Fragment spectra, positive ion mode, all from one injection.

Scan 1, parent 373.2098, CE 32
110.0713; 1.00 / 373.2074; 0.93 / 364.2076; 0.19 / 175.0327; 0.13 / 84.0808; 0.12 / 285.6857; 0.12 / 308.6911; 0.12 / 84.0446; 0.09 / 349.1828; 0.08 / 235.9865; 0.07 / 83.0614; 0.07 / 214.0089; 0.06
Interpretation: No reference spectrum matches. Formula: undetermined. Small ions: 110.0713 C5H8N3+, 84.0808 C5H10N+, 84.0446 C4H6NO+. The spectrum may be mixed. Elutes at 337 s.

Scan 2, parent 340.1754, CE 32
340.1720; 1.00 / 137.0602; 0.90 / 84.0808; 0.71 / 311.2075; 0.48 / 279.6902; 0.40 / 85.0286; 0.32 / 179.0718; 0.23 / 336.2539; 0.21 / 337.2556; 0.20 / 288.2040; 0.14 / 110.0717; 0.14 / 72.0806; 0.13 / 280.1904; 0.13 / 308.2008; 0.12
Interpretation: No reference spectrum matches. Formula: undetermined. Small ions: 137.0602 C8H9O2+, 110.0717 C5H8N3+, 85.0286 C4H5O2+, 84.0808 C5H10N+, 72.0806 C4H10N+. Elutes at 338 s.

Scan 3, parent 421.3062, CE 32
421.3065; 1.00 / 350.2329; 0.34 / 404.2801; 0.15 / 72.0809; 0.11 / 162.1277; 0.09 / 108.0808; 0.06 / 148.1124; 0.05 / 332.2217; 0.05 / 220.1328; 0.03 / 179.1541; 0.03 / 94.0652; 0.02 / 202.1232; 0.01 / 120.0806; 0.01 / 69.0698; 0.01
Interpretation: Tentative composition C24H41N2O4+. (p = 0.68) The spectrum may be mixed. Elutes at 338 s.
Fragment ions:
72.0809 C4H10N+
94.0652 C6H8N+
108.0808 C7H10N+
148.1124 C10H14N+
162.1277 C11H16N+
179.1541 C11H19N2+
220.1328 C13H18NO2+
332.2217 C20H30NO3+
350.2329 C20H32NO4+
404.2801 C24H38NO4+
421.3065 C24H41N2O4+ (precursor)

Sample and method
Sample origin: Homo sapiens
Mass spectrometer: Thermo Q Exactive HF-X Orbitrap
Sample metadata: clinical group: low semen quality; material: seminal plasma; birth outcome: Live birth; chromatography: Reversed phase; Acquity UPLC HSS T3 C18 (100 x 2.1mm, 1.8um); seminal quality: LSQ
Project: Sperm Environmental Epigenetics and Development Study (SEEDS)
